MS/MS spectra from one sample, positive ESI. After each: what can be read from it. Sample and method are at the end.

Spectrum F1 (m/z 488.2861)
(79.0545 5) (C6H7+)
(83.0857 6) (C6H11+)
(91.8924 5)
(93.0698 5) (C7H9+)
(95.0857 6) (C7H11+)
(97.1015 21) (C7H13+)
(107.0858 10) (C8H11+)
(121.1020 8) (C9H13+)
(125.0964 27) (C8H13O+)
(135.0805 6) (C9H11O+)
(135.1168 11) (C10H15+)
(163.1120 29) (C11H15O+)
(171.1017 15) (C9H15O3+)
(181.1233 6) (C11H17O2+)
(189.1128 29) (C9H17O4+)
(209.1181 5) (C12H17O3+)
(227.1281 100) (C12H19O4+)
(245.1152 7)
(245.1387 69) (C12H21O5+)
(283.1540 15) (C15H23O5+)
(453.2501 16) (C24H37O8+ (H2O + NH3 lost))
Interpretation: Tentative composition C24H42NO9+. This ion alone may not settle the call. Elutes at 4.3 min.

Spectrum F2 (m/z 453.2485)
(55.0550 13) (C4H7+)
(69.0342 5) (C4H5O+)
(79.0548 6) (C6H7+)
(81.0704 14) (C6H9+)
(83.0861 13) (C6H11+)
(93.0704 8) (C7H9+)
(95.0859 15) (C7H11+)
(97.1014 27) (C7H13+)
(99.9723 4)
(107.0862 21) (C8H11+)
(109.1018 5) (C8H13+)
(111.0807 7) (C7H11O+)
(112.1043 4)
(121.1018 8) (C9H13+)
(123.0425 6)
(125.0963 28) (C8H13O+)
(135.0832 6)
(135.1170 40) (C10H15+)
(145.1018 22) (C11H13+)
(150.8817 5)
(163.1120 56) (C11H15O+)
(168.1631 5)
(181.1224 10) (C11H17O2+)
(189.1127 12) (C9H17O4+)
(209.1175 6) (C12H17O3+)
(227.1281 100) (C12H19O4+)
(350.6631 5)
(453.2497 33) (precursor)
Interpretation: Tentative composition C24H37O8+. This ion alone may not settle the call. Elutes at 4.4 min.

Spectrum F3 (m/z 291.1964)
(55.0550 7) (C4H7+)
(57.0705 6) (C4H9+)
(61.0113 10)
(67.0547 11) (C5H7+)
(69.0704 14) (C5H9+)
(71.0860 14) (C5H11+)
(81.0703 12) (C6H9+)
(83.0858 13) (C6H11+)
(93.0702 9) (C7H9+)
(95.0494 8) (C6H7O+)
(95.0858 14) (C7H11+)
(97.0648 6) (C6H9O+)
(97.1013 10) (C7H13+)
(99.0805 7) (C6H11O+)
(107.0856 8) (C8H11+)
(109.0650 10) (C7H9O+)
(109.1011 9) (C8H13+)
(119.0862 5) (C9H11+)
(121.1010 7) (C9H13+)
(123.0808 8) (C8H11O+)
(125.0963 6) (C8H13O+)
(133.1013 8) (C10H13+)
(135.0808 6) (C9H11O+)
(135.1171 6) (C10H15+)
(137.0965 7) (C9H13O+)
(145.1020 9) (C11H13+)
(147.1172 6) (C11H15+)
(149.0960 8) (C10H13O+)
(151.1116 7) (C10H15O+)
(163.1119 7) (C11H15O+)
(175.1127 6) (C12H15O+)
(205.1228 8) (C13H17O2+ (C5H10O lost))
(233.1538 6) (C15H21O2+ (C3H6O lost))
(245.1912 14) (C17H25O+ (CH2O2 lost))
(273.1883 100)
(291.1964 18) (precursor)
Interpretation: Tentative composition C18H27O3+. Elutes at 4.4 min.

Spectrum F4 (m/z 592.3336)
(55.0550 8) (C4H7+)
(67.0548 5) (C5H7+)
(69.0706 10) (C5H9+)
(79.0548 6) (C6H7+)
(83.0857 18) (C6H11+)
(97.0653 6) (C6H9O+)
(97.1014 25) (C7H13+)
(107.0860 10) (C8H11+)
(111.0810 11) (C7H11O+)
(125.0599 7) (C7H9O2+)
(125.0963 41) (C8H13O+)
(135.0809 5) (C9H11O+)
(139.0757 6) (C8H11O2+)
(143.0712 13) (C7H11O3+)
(153.0917 8) (C9H13O2+)
(157.0867 11) (C8H13O3+)
(171.1024 8) (C9H15O3+)
(175.0974 12) (C8H15O4+)
(189.1124 30) (C9H17O4+)
(199.0974 14) (C10H15O4+)
(213.1127 35) (C11H17O4+)
(227.1282 100) (C12H19O4+)
(245.1406 10)
(369.1934 12)
(383.2081 9) (C20H31O7+)
(387.2018 27) (C19H31O8+)
(397.2246 10)
(401.2192 12)
(415.2343 10) (C21H35O8+)
(584.9300 4)
Interpretation: Tentative composition C28H50NO12+. Elutes at 4.4 min.

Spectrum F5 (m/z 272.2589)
(57.0705 6) (C4H9+)
(58.0657 12) (C3H8N+)
(71.0860 4) (C5H11+)
(85.1015 2) (C6H13+)
(104.0708 20) (C4H10NO2+)
(272.2589 100) (precursor)
Interpretation: [M+H]+ of C16H33NO2; probably 2-(Dodecyldimethylammonio)acetate, CCCCCCCCCCCC[N+](C)(C)CC(=O)[O-] or a near isomer. Likely class: Carboxylic acids and derivatives. Elutes at 4.5 min.
Chance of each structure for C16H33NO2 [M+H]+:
  2-(Dodecyldimethylammonio)acetate, CCCCCCCCCCCC[N+](C)(C)CC(=O)[O-] (82%)
  something else (18%)

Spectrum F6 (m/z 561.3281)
(55.0548 28) (C4H7+)
(67.0551 15) (C5H7+)
(69.0343 7) (C4H5O+)
(69.0707 14) (C5H9+)
(77.9641 11)
(77.9681 7)
(79.0548 17) (C6H7+)
(81.0705 7) (C6H9+)
(83.0858 87) (C6H11+)
(93.0704 9) (C7H9+)
(95.0859 8) (C7H11+)
(97.1014 74) (C7H13+)
(107.0859 28) (C8H11+)
(111.0806 37) (C7H11O+)
(125.0963 100) (C8H13O+)
(129.0918 14) (C7H13O2+)
(135.0807 8) (C9H11O+)
(139.0758 12) (C8H11O2+)
(143.1073 19) (C8H15O2+)
(153.0918 14) (C9H13O2+)
(157.0864 23) (C8H13O3+)
(171.1022 24) (C9H15O3+)
(175.0969 45) (C8H15O4+)
(189.1124 74) (C9H17O4+)
(213.1129 51) (C11H17O4+)
(227.1283 97) (C12H19O4+)
(231.1233 13) (C11H19O5+)
(245.1390 27) (C12H21O5+)
(311.8703 16)
(355.2115 34) (C19H31O6+)
(369.2296 23)
(373.2227 30) (C19H33O7+)
(383.2059 7) (C20H31O7+)
(387.2375 23) (C20H35O7+)
(401.2190 20)
(525.3079 7) (C28H45O9+ (2 H2O lost))
Interpretation: Tentative composition C28H49O11+. Elutes at 4.5 min.

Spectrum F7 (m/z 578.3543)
(55.0548 24) (C4H7+)
(59.0496 14) (C3H7O+)
(65.8876 7)
(67.0547 7) (C5H7+)
(69.0118 6)
(79.0545 12) (C6H7+)
(81.0700 9) (C6H9+)
(83.0858 68) (C6H11+)
(91.8913 15)
(97.1014 45) (C7H13+)
(107.0857 17) (C8H11+)
(111.0807 28) (C7H11O+)
(125.0963 68) (C8H13O+)
(129.0914 15) (C7H13O2+)
(143.1069 12) (C8H15O2+)
(157.0860 15) (C8H13O3+)
(171.1024 20) (C9H15O3+)
(175.0967 25) (C8H15O4+)
(180.1980 7)
(189.1126 58) (C9H17O4+)
(213.1129 39) (C11H17O4+)
(227.1281 100) (C12H19O4+)
(231.1244 12)
(245.1379 39) (C12H21O5+)
(355.2129 43) (C19H31O6+)
(369.2285 15) (C20H33O6+)
(373.2232 54) (C19H33O7+)
(383.2081 11)
(387.2382 28) (C20H35O7+)
(397.2236 8)
(401.2170 27) (C20H33O8+)
(415.2335 21) (C21H35O8+)
(525.3018 9)
Interpretation: Tentative composition C28H52NO11+. Elutes at 4.5 min.

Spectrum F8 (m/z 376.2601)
(57.0704 11) (C4H9+)
(67.0547 5) (C5H7+)
(81.0702 5) (C6H9+)
(91.8896 3)
(91.8950 2)
(93.0698 3) (C7H9+)
(95.0858 2) (C7H11+)
(107.0856 5) (C8H11+)
(109.1014 9) (C8H13+)
(125.0963 5) (C8H13O+)
(135.1176 3) (C10H15+)
(149.1341 2)
(153.0909 3) (C9H13O2+)
(155.1071 6) (C9H15O2+)
(173.1175 9) (C9H17O3+)
(201.1488 7) (C11H21O3+)
(209.1285 7) (C11H17N2O2+)
(217.1432 2)
(277.2169 5) (C18H29O2+ (C3H5N3O lost))
(290.2616 2) (C20H34O+•)
(292.2032 3) (C16H26N3O2+ (C5H8O lost))
(293.1862 11) (C16H25N2O3+ (C5H9N lost))
(302.1864 13) (C17H24N3O2+ (C4H10O lost))
(376.2603 100) (precursor)
Interpretation: Ion C21H34N3O3+, likely [M+H]+ of C21H33N3O3; structure open. Elutes at 4.6 min.
Chance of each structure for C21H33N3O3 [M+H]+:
  CC(C)(C)C(=O)Nc1cc(NC(=O)C(C)(C)C)cc(NC(=O)C(C)(C)C)c1 (43%)
  CC(C)(C)C(=O)Nc1ccc(NC(=O)C(C)(C)C)c(NC(=O)C(C)(C)C)c1 (3%)
  N-[3,5-bis(2-methylbutanoylamino)phenyl]-2-methylbutanamide, CCC(C)C(=O)Nc1cc(NC(=O)C(C)CC)cc(NC(=O)C(C)CC)c1 (3%)
  something else (51%)

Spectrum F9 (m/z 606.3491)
(55.0548 13) (C4H7+)
(67.0547 8) (C5H7+)
(69.0340 6) (C4H5O+)
(79.0544 4) (C6H7+)
(83.0858 29) (C6H11+)
(89.0600 5) (C4H9O2+)
(97.1014 32) (C7H13+)
(107.0857 11) (C8H11+)
(109.1017 5) (C8H13+)
(111.0805 19) (C7H11O+)
(125.0963 55) (C8H13O+)
(129.0911 4) (C7H13O2+)
(135.0807 6) (C9H11O+)
(139.0756 14) (C8H11O2+)
(153.0908 14) (C9H13O2+)
(157.0865 13) (C8H13O3+)
(171.1023 16) (C9H15O3+)
(175.0961 18) (C8H15O4+)
(189.1125 34) (C9H17O4+)
(213.1123 40) (C11H17O4+)
(227.1284 100) (C12H19O4+)
(227.1508 5)
(231.1233 7) (C11H19O5+)
(245.1383 7) (C12H21O5+)
(383.2055 24)
(397.2220 13) (C21H33O7+)
(401.2175 41) (C20H33O8+)
(415.2336 15) (C21H35O8+)
(553.3041 6)
(553.6002 4)
Interpretation: Tentative composition C29H52NO12+. Elutes at 4.6 min.

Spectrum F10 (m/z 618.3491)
(55.0547 6) (C4H7+)
(67.0547 6) (C5H7+)
(79.0547 7) (C6H7+)
(81.0702 14) (C6H9+)
(83.0857 10) (C6H11+)
(95.0856 14) (C7H11+)
(97.1015 31) (C7H13+)
(99.0445 5) (C5H7O2+)
(105.0702 5) (C8H9+)
(107.0855 8) (C8H11+)
(123.0807 49) (C8H11O+)
(125.0964 48) (C8H13O+)
(135.0807 6) (C9H11O+)
(141.0909 14) (C8H13O2+)
(151.0759 8) (C9H11O2+)
(153.0913 20) (C9H13O2+)
(169.0857 5) (C9H13O3+)
(171.1016 16) (C9H15O3+)
(187.0968 10) (C9H15O4+)
(189.1123 34) (C9H17O4+)
(199.1691 6) (C12H23O2+)
(227.1281 100) (C12H19O4+)
(227.1510 4)
(397.2224 23) (C21H33O7+)
(413.2174 40) (C21H33O8+)
(415.2324 6) (C21H35O8+)
(583.3159 4)
Interpretation: Tentative composition C30H52NO12+. This ion alone may not settle the call. Elutes at 4.6 min.

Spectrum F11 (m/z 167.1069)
(55.0551 8) (C4H7+)
(67.0547 13) (C5H7+)
(77.9682 24)
(79.0547 12) (C6H7+ (C4H8O2 lost))
(81.0702 19) (C6H9+ (C4H6O2 lost))
(83.0493 24) (C5H7O+ (C5H8O lost))
(84.9599 100)
(85.0650 32) (C5H9O+ (C5H6O lost))
(91.0547 7) (C7H7+ (C3H8O2 lost))
(93.0700 28) (C7H9+ (C3H6O2 lost))
(95.0493 11) (C6H7O+ (C4H8O lost))
(97.1016 9) (C7H13+ (C3H2O2 lost))
(102.9707 15)
(107.0858 62) (C8H11+ (C2H4O2 lost))
(109.0650 51) (C7H9O+ (C3H6O lost))
(111.0444 22) (C6H7O2+ (C4H8 lost))
(111.0800 9) (C7H11O+ (C3H4O lost))
(121.0654 19) (C8H9O+ (C2H6O lost))
(121.1010 31) (C9H13+ (CH2O2 lost))
(123.0804 10) (C8H11O+ (C2H4O lost))
(124.1127 10)
(125.0599 14) (C7H9O2+ (C3H6 lost))
(125.0971 19) (C8H13O+ (C2H2O lost))
(125.1078 35)
(149.0596 17)
(149.0965 25) (C10H13O+ (H2O lost))
(167.1068 56) (precursor)
Interpretation: Composition C10H15O2+; not identified further. Elutes at 4.7 min.

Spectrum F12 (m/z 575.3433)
(55.0549 23) (C4H7+)
(67.0547 13) (C5H7+)
(69.0340 4) (C4H5O+)
(74.9058 4)
(79.0546 12) (C6H7+)
(81.0702 12) (C6H9+)
(83.0859 28) (C6H11+)
(93.0701 7) (C7H9+)
(97.1013 88) (C7H13+)
(107.0858 24) (C8H11+)
(110.8970 4)
(111.0811 9) (C7H11O+)
(125.0964 100) (C8H13O+)
(135.0806 13) (C9H11O+)
(139.1121 8) (C9H15O+)
(143.1065 10) (C8H15O2+)
(153.0919 11) (C9H13O2+)
(155.8024 5)
(170.0025 5)
(171.1018 25) (C9H15O3+)
(189.1128 68) (C9H17O4+)
(193.9009 5)
(227.1283 83) (C12H19O4+)
(245.1388 18) (C12H21O5+)
(277.1804 5) (C17H25O3+)
(369.2270 30) (C20H33O6+)
(387.2383 34) (C20H35O7+)
(397.2236 8) (C21H33O7+)
(415.2334 15) (C21H35O8+)
(507.1915 6)
(536.1530 6)
Interpretation: Tentative composition C29H51O11+. Elutes at 4.7 min.

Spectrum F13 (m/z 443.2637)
(55.0548 24) (C4H7+)
(67.0546 12) (C5H7+)
(69.0338 9) (C4H5O+)
(69.0702 8) (C5H9+)
(79.0545 9) (C6H7+)
(81.0703 7) (C6H9+)
(83.0858 27) (C6H11+)
(93.0697 9) (C7H9+)
(95.0864 7) (C7H11+)
(97.1014 100) (C7H13+)
(98.9855 6)
(107.0855 42) (C8H11+)
(125.0963 99) (C8H13O+)
(135.0808 20) (C9H11O+)
(153.0915 16) (C9H13O2+)
(166.1239 6)
(171.1019 12) (C9H15O3+)
(189.1122 29) (C9H17O4+)
(217.1435 23) (C11H21O4+)
(227.1287 26) (C12H19O4+)
(372.8163 7)
(443.2643 18) (precursor)
Interpretation: Tentative composition C23H39O8+. Elutes at 4.7 min.

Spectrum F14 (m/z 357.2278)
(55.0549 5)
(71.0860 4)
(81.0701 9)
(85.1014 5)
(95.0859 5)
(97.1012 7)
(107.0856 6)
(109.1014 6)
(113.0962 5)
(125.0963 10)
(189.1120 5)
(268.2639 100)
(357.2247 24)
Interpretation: Tentative composition C19H33O6+. The call may need more than this one scan. Much of the strong signal is not assigned to this ion. Elutes at 4.7 min.

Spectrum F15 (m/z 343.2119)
(67.0547 10) (C5H7+)
(71.0859 18) (C5H11+)
(81.0702 8) (C6H9+)
(93.0701 8) (C7H9+)
(95.0858 24) (C7H11+)
(97.1014 8) (C7H13+)
(99.0806 18) (C6H11O+)
(109.1016 21) (C8H13+)
(119.0856 6) (C9H11+)
(121.1017 5) (C9H13+)
(125.0962 15) (C8H13O+)
(135.0809 4) (C9H11O+)
(135.1173 7) (C10H15+)
(137.0965 11) (C9H13O+)
(141.0912 4) (C8H13O2+)
(153.0914 4) (C9H13O2+)
(155.1069 16) (C9H15O2+)
(163.0762 5) (C10H11O2+)
(163.1122 9) (C11H15O+)
(171.1017 5) (C9H15O3+)
(189.1122 10) (C9H17O4+)
(227.1283 8) (C12H19O4+)
(240.2327 100)
Interpretation: Composition C18H31O6+; not identified further. A better scan would help confirm this. Elutes at 4.8 min.

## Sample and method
Species: Homo sapiens
Instrument: Q Exactive
Material: skin swab
Study: Pharm vs Control Skin study
